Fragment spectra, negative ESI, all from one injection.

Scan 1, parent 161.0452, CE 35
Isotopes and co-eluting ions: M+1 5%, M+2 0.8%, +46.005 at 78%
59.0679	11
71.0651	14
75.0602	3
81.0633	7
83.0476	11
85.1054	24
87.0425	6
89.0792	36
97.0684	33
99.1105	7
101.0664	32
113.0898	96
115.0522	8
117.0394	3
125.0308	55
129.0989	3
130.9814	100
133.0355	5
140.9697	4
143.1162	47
Ion formula probably C6H9O5-. A better scan would help confirm this. Much of the strong signal is not assigned to this ion. Observed at 1755 s.

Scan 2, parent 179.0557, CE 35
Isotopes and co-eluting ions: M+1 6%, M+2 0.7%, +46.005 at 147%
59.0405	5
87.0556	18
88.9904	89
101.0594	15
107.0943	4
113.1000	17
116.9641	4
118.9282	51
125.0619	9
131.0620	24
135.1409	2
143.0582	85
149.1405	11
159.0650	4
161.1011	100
Ion formula probably C6H11O6-. Another ion of the same compound would help confirm this. Much of the strong signal is not assigned to this ion. Observed at 1756 s.

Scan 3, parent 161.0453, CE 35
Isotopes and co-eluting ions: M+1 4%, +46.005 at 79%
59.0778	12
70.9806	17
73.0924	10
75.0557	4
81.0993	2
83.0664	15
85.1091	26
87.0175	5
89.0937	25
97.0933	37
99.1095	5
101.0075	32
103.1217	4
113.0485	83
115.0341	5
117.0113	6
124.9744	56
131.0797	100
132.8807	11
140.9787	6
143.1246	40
Ion formula probably C6H9O5-. A better scan would help confirm this. Much of the strong signal is not assigned to this ion. Observed at 1756 s.

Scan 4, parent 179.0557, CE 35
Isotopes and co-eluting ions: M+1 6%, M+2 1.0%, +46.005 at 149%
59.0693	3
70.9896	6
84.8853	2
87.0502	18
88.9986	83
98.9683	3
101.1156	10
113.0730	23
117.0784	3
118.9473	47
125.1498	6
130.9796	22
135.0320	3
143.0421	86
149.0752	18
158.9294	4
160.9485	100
Ion formula probably C6H11O6-. Another ion of the same compound would help confirm this. Much of the strong signal is not assigned to this ion. Observed at 1757 s.

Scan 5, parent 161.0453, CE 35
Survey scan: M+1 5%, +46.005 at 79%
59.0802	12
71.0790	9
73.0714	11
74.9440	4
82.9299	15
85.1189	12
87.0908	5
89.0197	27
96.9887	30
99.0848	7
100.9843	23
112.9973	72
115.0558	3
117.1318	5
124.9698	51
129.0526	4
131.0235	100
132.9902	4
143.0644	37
Ion formula probably C6H9O5-. A better scan would help confirm this. Much of the strong signal is not assigned to this ion. Observed at 1758 s.

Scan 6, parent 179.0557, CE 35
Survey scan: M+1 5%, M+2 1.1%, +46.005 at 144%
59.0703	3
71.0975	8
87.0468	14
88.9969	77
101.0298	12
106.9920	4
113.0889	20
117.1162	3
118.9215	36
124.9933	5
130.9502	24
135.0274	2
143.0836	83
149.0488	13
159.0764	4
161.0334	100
Ion formula probably C6H11O6-. Another ion of the same compound would help confirm this. Much of the strong signal is not assigned to this ion. Observed at 1759 s.

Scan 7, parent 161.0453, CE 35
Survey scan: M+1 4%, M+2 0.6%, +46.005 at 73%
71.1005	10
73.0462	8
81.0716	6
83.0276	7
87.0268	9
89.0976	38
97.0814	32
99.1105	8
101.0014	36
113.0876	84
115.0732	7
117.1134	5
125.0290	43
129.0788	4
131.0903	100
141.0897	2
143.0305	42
Ion formula probably C6H9O5-. A better scan would help confirm this. Much of the strong signal is not assigned to this ion. Observed at 1760 s.

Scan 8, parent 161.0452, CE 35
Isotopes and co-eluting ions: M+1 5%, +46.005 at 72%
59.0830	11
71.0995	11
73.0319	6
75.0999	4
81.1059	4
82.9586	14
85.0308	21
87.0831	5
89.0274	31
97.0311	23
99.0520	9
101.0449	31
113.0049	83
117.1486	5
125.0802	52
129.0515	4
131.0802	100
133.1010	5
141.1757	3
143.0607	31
Ion formula probably C6H9O5-. A better scan would help confirm this. Much of the strong signal is not assigned to this ion. Observed at 1762 s.

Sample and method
Listed for the study as a whole: Jatropha curcas, blank sample
MS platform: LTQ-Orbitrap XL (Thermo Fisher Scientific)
Sample metadata: isolate: KDRI2022_SE15_JC0003; tissue: fruit; dev stage: stage 3; organism: Jatropha curcas
Study: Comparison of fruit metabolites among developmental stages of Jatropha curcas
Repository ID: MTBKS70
